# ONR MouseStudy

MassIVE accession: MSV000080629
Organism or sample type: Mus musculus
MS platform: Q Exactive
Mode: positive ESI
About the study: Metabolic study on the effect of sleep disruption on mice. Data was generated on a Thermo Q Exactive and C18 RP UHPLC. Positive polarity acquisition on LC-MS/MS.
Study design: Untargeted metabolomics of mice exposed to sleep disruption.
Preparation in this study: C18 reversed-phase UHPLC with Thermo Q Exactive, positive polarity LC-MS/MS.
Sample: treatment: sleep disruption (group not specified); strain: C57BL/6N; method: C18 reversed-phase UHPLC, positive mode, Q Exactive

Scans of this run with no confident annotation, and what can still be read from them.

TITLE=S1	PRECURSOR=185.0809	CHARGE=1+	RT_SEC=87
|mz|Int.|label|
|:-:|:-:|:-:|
|121.065|999|C8H9O+ (CH2O2 + H2O lost)|
|139.075|740|C8H11O2+ (CH2O2 lost)|
|84.960|635||
|125.060|578|C7H9O2+ (C2H4O2 lost)|
|167.070|506|C9H11O3+ (H2O lost)|
|93.070|460|C7H9+ (C2H4O4 lost)|
|126.055|450||
|107.049|430|C7H7O+ (C2H6O3 lost)|
|149.060|416|C9H9O2+ (2 H2O lost)|
|153.055|368|C8H9O3+ (CH4O lost)|
|79.054|293|C6H7+|
|95.085|289|C7H11+ (C2H2O4 lost)|
|185.080|231|precursor|
|97.065|230|C6H9O+ (C3H4O3 lost)|
|123.044|220|C7H7O2+ (C2H6O2 lost)|
|84.045|174||
|55.018|152|C3H3O+|
|81.070|147|C6H9+|
|111.081|145|C7H11O+ (C2H2O3 lost)|
|143.997|140||
|121.101|134||
|107.085|133|C8H11+ (CH2O4 lost)|
|113.060|126|C6H9O2+ (C3H4O2 lost)|
|102.970|123||
|85.029|119|C4H5O2+|
|167.107|110||
|117.980|107||
|125.096|105||
Call: Likely formula C9H12O4 ([M+H]+, ion C9H13O4+).

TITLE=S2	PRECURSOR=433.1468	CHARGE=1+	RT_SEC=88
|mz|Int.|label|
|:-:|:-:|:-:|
|433.149|999|precursor|
|205.047|566|C9H10NaO4+|
|140.068|352||
|365.121|308||
|131.050|71|C9H7O+|
|266.075|65|C11H15NaO6+•|
|366.124|59||
|175.038|58|C8H8NaO3+|
|206.050|56||
|341.691|54||
Call: Tentative composition C20H26NaO9+.

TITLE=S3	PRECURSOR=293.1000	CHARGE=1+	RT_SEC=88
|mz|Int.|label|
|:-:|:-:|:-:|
|293.099|999|precursor|
|220.058|128||
|165.055|117|C9H9O3+|
|137.060|102|C8H9O2+|
|167.071|100|C9H11O3+|
|84.960|96||
|193.086|95|C11H13O3+|
|131.050|87|C9H7O+|
|151.075|85|C9H11O2+|
|97.028|81|C5H5O2+|
|257.103|76|C12H17O6+ (CHNa lost)|
|181.049|73|C9H9O4+|
|85.029|72|C4H5O2+|
|139.076|69|C8H11O2+|
|95.049|66|C6H7O+|
|270.136|65||
|131.086|65|C10H11+|
|71.050|62|C4H7O+|
|151.039|60|C8H7O3+|
|251.986|59||
|51.925|54||
|180.100|50||
|55.935|45||
Call: Tentative composition C13H18NaO6+. A better scan would help confirm this.

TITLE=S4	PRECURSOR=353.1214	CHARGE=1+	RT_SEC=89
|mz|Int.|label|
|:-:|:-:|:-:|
|353.121|999|precursor|
|140.068|60||
|179.034|47|C9H7O4+|
|335.075|40||
|307.117|38|C14H20NaO6+ (CH2O2 lost)|
|191.032|36|C8H8NaO4+|
|308.840|36||
|85.029|36|C4H5O2+|
Call: Tentative composition C15H22NaO8+. A better scan would help confirm this.

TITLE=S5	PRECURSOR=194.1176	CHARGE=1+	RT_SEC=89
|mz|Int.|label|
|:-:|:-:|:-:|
|194.118|999|precursor|
|161.060|624||
|135.044|571|C8H7O2+ (C3H9N lost)|
|133.065|438|C9H9O+ (C2H7NO lost)|
|105.070|325|C8H9+ (C3H7NO2 lost)|
|58.066|170|C3H8N+|
|177.055|124||
|162.064|118||
|149.060|80|C9H9O2+ (C2H7N lost)|
|107.049|78|C7H7O+ (C4H9NO lost)|
|134.068|65||
|163.039|56||
|56.965|55||
|79.054|52|C6H7+|
|167.070|52||
|91.054|51|C7H7+|
|115.054|51|C9H7+ (C2H9NO2 lost)|
|147.081|47|C10H11O+ (CH5NO lost)|
|143.060|46||
|111.044|44|C6H7O2+ (C5H9N lost)|
|106.073|42||
|136.047|40||
|149.096|36|C10H13O+ (CH3NO lost)|
|59.050|33|C3H7O+|
|189.044|33||
|95.049|31|C6H7O+ (C5H9NO lost)|
|170.973|30||
|131.086|29|C10H11+ (CH5NO2 lost)|
Call: The ion is C11H16NO2+.

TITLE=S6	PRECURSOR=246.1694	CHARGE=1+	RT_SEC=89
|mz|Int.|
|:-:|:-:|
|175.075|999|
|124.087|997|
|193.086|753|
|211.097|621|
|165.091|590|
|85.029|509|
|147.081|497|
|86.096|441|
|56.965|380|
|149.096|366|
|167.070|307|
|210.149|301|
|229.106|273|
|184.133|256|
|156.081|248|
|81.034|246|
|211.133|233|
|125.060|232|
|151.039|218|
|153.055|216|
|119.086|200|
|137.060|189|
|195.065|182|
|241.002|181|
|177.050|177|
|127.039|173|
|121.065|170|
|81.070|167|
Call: Tentative composition C12H24NO4+.

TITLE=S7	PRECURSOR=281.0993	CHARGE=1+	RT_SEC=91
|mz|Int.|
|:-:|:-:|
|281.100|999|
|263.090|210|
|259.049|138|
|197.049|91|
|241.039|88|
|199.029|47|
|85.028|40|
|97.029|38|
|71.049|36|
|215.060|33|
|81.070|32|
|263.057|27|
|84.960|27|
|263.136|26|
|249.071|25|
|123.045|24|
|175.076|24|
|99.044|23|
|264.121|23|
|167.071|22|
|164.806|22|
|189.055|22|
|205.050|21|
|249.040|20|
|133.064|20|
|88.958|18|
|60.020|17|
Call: Tentative composition C12H18NaO6+.

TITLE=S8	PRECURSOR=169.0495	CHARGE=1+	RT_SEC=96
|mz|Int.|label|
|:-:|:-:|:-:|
|141.055|999|C7H9O3+ (CO lost)|
|169.050|578|precursor|
|109.028|323|C6H5O2+ (C2H4O2 lost)|
|126.031|190|C6H6O3+•|
|95.086|99||
|151.075|90||
|142.058|86||
|81.034|68|C5H5O+ (C3H4O3 lost)|
|123.080|63||
|109.065|62||
|154.026|52||
|105.070|39||
|111.008|32||
|155.034|29||
|81.070|29||
|111.044|24||
|110.032|23||
|67.055|22||
|95.049|19||
|68.997|18||
|127.039|17||
|79.054|16||
|98.036|16||
|83.049|13||
|133.065|12||
|84.960|12||
|55.018|11||
Call: Likely formula C8H8O4 ([M+H]+, ion C8H9O4+).
Ranked candidates for C8H8O4 [M+H]+: 2,6-Dimethoxyquinone, COC1=CC(=O)C=C(OC)C1=O (30%) | 2,5-Dimethoxy-1,4-benzoquinone, COC1=CC(=O)C(OC)=CC1=O (17%) | 4,5-dimethoxycyclohexa-3,5-diene-1,2-dione, COC1=CC(=O)C(=O)C=C1OC (9%) | 3,5-dimethoxycyclohexa-3,5-diene-1,2-dione, COC1=CC(=O)C(=O)C(OC)=C1 (5%) | none of these (39%)

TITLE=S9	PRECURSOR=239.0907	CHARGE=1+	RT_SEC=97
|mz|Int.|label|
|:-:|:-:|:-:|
|217.038|999||
|239.090|553|precursor|
|199.028|413||
|235.049|301||
|203.071|300|C12H11O3+ (2 H2O lost)|
|221.081|258|C12H13O4+ (H2O lost)|
|175.075|243|C11H11O2+ (CH2O2 + H2O lost)|
|193.086|237|C11H13O3+ (CH2O2 lost)|
|217.016|189||
|111.044|186|C6H7O2+|
|165.055|183|C9H9O3+ (C3H6O2 lost)|
|97.065|163|C6H9O+|
|147.080|154|C10H11O+ (C2H4O4 lost)|
|95.049|150|C6H7O+|
|153.055|149|C8H9O3+ (C4H6O2 lost)|
|179.070|145|C10H11O3+ (C2H4O2 lost)|
|99.044|138|C5H7O2+|
|89.060|125|C4H9O2+|
|109.028|123|C6H5O2+|
|197.045|115|C9H9O5+ (C3H6 lost)|
|157.050|109|C7H9O4+ (C5H6O lost)|
|105.070|108|C8H9+|
|83.049|106|C5H7O+|
|79.054|104|C6H7+|
|137.060|98|C8H9O2+|
|151.039|95|C8H7O3+ (C4H8O2 lost)|
|161.060|90|C10H9O2+ (C2H6O3 lost)|
|133.065|88|C9H9O+|
Call: Likely formula C12H14O5 ([M+H]+, ion C12H15O5+). A better scan would help confirm this.
Ranked candidates for C12H14O5 [M+H]+: COC1=CC(=O)C2=C(C1=O)C(O)C(C)OC2C (17%) | none of these (83%)

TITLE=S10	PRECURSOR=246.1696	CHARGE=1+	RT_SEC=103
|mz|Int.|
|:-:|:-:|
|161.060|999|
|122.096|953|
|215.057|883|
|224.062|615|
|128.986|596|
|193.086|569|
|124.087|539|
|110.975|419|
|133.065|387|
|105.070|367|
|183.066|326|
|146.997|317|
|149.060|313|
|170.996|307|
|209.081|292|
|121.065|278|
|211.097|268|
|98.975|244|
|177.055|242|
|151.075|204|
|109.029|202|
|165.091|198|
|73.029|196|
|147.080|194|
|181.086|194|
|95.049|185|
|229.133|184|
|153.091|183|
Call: Tentative composition C12H24NO4+. Some main peaks are unassigned, so the spectrum may be mixed.

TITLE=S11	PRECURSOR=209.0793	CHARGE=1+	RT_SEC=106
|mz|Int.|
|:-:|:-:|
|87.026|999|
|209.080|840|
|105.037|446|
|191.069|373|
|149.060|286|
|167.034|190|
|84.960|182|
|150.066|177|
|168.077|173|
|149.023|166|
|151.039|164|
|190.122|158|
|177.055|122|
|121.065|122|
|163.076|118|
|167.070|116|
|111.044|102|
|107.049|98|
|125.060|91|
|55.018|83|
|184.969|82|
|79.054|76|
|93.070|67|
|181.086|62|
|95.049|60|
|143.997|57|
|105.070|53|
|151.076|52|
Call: Tentative composition C11H13O4+. A better scan would help confirm this.

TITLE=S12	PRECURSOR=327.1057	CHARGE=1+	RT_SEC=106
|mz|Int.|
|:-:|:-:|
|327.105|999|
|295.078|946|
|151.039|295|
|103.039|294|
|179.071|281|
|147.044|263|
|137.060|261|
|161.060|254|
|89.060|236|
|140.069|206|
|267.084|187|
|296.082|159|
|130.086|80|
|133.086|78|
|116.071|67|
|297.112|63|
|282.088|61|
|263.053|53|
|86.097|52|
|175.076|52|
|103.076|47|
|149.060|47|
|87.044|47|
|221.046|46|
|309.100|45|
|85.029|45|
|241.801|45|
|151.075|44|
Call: Neutral losses: C2H4O2 to 267.084. By mass alone: 133.086 C6H13O3+, 116.071 C5H10NO2+, 103.039 C4H7O3+, 89.060 C4H9O2+, 86.097 C5H12N+. Often a marker: 89.060 (polyethylene glycol unit); isomers are possible.

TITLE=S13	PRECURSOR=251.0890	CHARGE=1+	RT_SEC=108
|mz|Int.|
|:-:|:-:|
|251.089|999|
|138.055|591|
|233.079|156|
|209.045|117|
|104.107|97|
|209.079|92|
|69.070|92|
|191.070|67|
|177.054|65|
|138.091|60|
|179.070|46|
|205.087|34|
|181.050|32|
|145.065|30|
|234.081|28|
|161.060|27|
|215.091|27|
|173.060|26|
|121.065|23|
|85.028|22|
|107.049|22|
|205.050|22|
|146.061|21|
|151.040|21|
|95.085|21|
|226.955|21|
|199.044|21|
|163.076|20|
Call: Tentative composition C11H16NaO5+. A better scan would help confirm this.

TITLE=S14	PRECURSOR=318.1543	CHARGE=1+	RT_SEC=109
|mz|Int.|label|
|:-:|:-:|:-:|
|91.054|999|C7H7+|
|119.034|170|C4H7O4+|
|180.066|125||
|181.050|118||
|137.044|106|C4H9O5+|
|92.057|104||
|179.071|57||
|88.076|39||
|111.044|37||
|167.070|37||
|89.107|35||
|72.081|34||
|107.049|33||
|95.049|32||
|301.118|28||
|151.039|28||
|161.060|28||
|95.085|26||
|109.064|26||
|85.029|24||
|125.060|24||
|200.168|24||
|97.065|24||
|67.981|23||
|178.984|22||
|125.022|22||
|119.086|21||
Call: Likely formula C14H20O7 ([M+NH4]+, ion C14H24NO7+). A better scan would help confirm this.

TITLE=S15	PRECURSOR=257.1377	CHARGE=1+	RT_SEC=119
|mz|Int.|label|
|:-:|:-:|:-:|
|137.060|999|C8H9O2+|
|133.065|655|C9H9O+|
|165.091|342|C10H13O2+ (C3H8O3 lost)|
|182.053|222||
|105.070|161|C8H9+|
|175.076|94|C11H11O2+ (C2H10O3 lost)|
|138.063|94||
|181.050|87||
|163.076|82|C10H11O2+ (C3H10O3 lost)|
|57.034|70|C3H5O+|
|134.068|64||
|183.102|63|C10H15O3+ (C3H6O2 lost)|
|221.081|63||
|75.044|52|C3H7O2+|
|224.063|50||
|221.117|48|C13H17O3+ (2 H2O lost)|
|166.094|45||
|183.054|43||
|177.091|40|C11H13O2+ (C2H8O3 lost)|
|239.092|39||
|111.044|37||
|193.086|36||
|79.054|35||
|139.039|35||
|154.059|34||
|107.049|32||
|150.027|30||
|74.097|30||
Call: [M+H]+ of C13H20O5; best candidate, uncertain: 2-[4-(3-Hydroxypropyl)-2-methoxyphenoxy]-1,3-propanediol, COc1cc(CCCO)ccc1OC(CO)CO.
Ranked candidates for C13H20O5 [M+H]+: 2-[4-(3-Hydroxypropyl)-2-methoxyphenoxy]-1,3-propanediol, COc1cc(CCCO)ccc1OC(CO)CO (61%) | none of these (39%)

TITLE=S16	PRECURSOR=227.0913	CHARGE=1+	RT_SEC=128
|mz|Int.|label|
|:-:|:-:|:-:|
|195.065|999|C10H11O4+ (CH4O lost)|
|153.053|990||
|121.065|799|C8H9O+|
|87.044|747|C4H7O2+|
|149.060|704|C9H9O2+ (C2H6O3 lost)|
|177.055|608|C10H9O3+ (CH6O2 lost)|
|123.044|547|C7H7O2+|
|95.049|497|C6H7O+|
|167.070|495|C9H11O3+ (C2H4O2 lost)|
|209.081|485|C11H13O4+ (H2O lost)|
|135.044|422|C8H7O2+ (C3H8O3 lost)|
|209.117|412||
|155.070|369|C8H11O3+ (C3H4O2 lost)|
|107.049|305|C7H7O+|
|141.055|297|C7H9O3+ (C4H6O2 lost)|
|93.070|284|C7H9+|
|227.091|260|precursor|
|55.018|225|C3H3O+|
|79.054|216|C6H7+|
|137.060|213|C8H9O2+ (C3H6O3 lost)|
|81.070|202|C6H9+|
|131.049|199|C9H7O+ (C2H8O4 lost)|
|175.076|180||
|107.086|175|C8H11+|
|211.097|171||
|191.107|160||
|91.054|156|C7H7+|
|213.075|156|C10H13O5+ (CH2 lost)|
Call: Likely formula C11H14O5 ([M+H]+, ion C11H15O5+).
Ranked candidates for C11H14O5 [M+H]+: Sarracenin, COC(=O)C1=COC2OC3CC1C2C(C)O3 (8%) | COC(=O)C1=COC2OCC3CC(O)C1C32 (7%) | COC(=O)C1=COC(C)C2COC(=O)CC12 (5%) | none of these (80%)

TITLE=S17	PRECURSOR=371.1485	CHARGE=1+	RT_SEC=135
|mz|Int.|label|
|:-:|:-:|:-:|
|167.070|999|C9H11O3+|
|137.060|727|C8H9O2+|
|217.086|504|C13H13O3+|
|231.054|309||
|353.139|290|C21H21O5+ (H2O lost)|
|187.076|261|C12H11O2+|
|321.111|235|C20H17O4+ (CH6O2 lost)|
|261.091|189|C18H13O2+|
|175.075|155|C11H11O2+|
|293.117|129|C19H17O3+ (C2H6O3 lost)|
|309.112|129|C19H17O4+ (C2H6O2 lost)|
|219.101|123|C13H15O3+|
|326.114|123|C19H18O5+•|
|341.139|121|C20H21O5+ (CH2O lost)|
|249.091|118|C17H13O2+|
|107.049|114|C7H7O+|
|233.098|111||
|168.074|109||
|249.064|109||
|159.081|105|C11H11O+|
|247.096|97|C14H15O4+|
|161.060|92|C10H9O2+|
|277.085|90|C18H13O3+ (C3H10O3 lost)|
|281.116|88|C18H17O3+ (C3H6O3 lost)|
|140.068|77||
|289.086|77|C19H13O3+ (C2H10O3 lost)|
|213.044|74||
|215.076|71||
Call: [M+H-H2O]+ of C21H24O7; probably Medioresil, COc1cc(C2OCC3C(c4cc(OC)c(O)c(OC)c4)OCC23)ccc1O or a near isomer.
Ranked candidates for C21H24O7 [M+H-H2O]+: Medioresil, COc1cc(C2OCC3C(c4cc(OC)c(O)c(OC)c4)OCC23)ccc1O (28%) | none of these (72%)

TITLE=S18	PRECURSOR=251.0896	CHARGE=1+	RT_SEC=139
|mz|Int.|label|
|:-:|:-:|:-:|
|251.089|999|precursor|
|95.086|750|C7H11+|
|215.128|462||
|203.070|433||
|191.071|282|C11H11O3+ (H5NaO2 lost)|
|233.080|272||
|159.102|270|C8H15O3+ (C3HNaO2 lost)|
|191.034|222||
|104.107|211||
|137.060|207|C8H9O2+|
|105.070|202|C8H9+|
|177.055|201|C10H9O3+ (CH7NaO2 lost)|
|161.060|193|C10H9O2+ (CH7NaO3 lost)|
|205.086|184||
|133.065|160|C9H9O+|
|91.054|159|C7H7+|
|121.065|154|C8H9O+|
|107.049|154|C7H7O+|
|96.044|151||
|145.065|148|C10H9O+|
|147.081|147|C10H11O+|
|205.123|138||
|149.060|137|C9H9O2+|
|93.070|134|C7H9+|
|55.019|130|C3H3O+|
|59.050|130|C3H7O+|
|163.037|121|C7H8NaO3+ (C4H8O2 lost)|
|69.070|85|C5H9+|
Call: Likely formula C11H16O5 ([M+Na]+, ion C11H16NaO5+). Another ion of the same compound would help confirm this.

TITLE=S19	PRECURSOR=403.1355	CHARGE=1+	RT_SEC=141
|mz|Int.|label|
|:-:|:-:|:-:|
|403.134|999|precursor|
|206.055|613|C9H11NaO4+•|
|207.061|98||
|167.070|85|C9H11O3+|
|137.059|66|C8H9O2+|
|331.112|23||
|140.068|22||
|181.050|19||
|151.038|19||
|219.064|18||
|97.065|18||
|121.064|16||
|81.070|15||
|316.087|15||
|125.059|15||
|131.049|15||
|85.028|14||
|99.080|14||
|384.152|13||
|213.074|12||
|103.039|12||
|183.065|12||
|107.049|12||
|307.200|11||
|195.066|11||
|321.112|11||
|107.086|11||
|109.065|10||
Call: [M+Na]+ of C19H24O8; a weak lead is COc1cc(C(O)C(CO)Oc2c(OC)cc(CO)cc2OC)ccc1O or something close to it.
Ranked candidates for C19H24O8 [M+Na]+: COc1cc(C(O)C(CO)Oc2c(OC)cc(CO)cc2OC)ccc1O (39%) | none of these (61%)
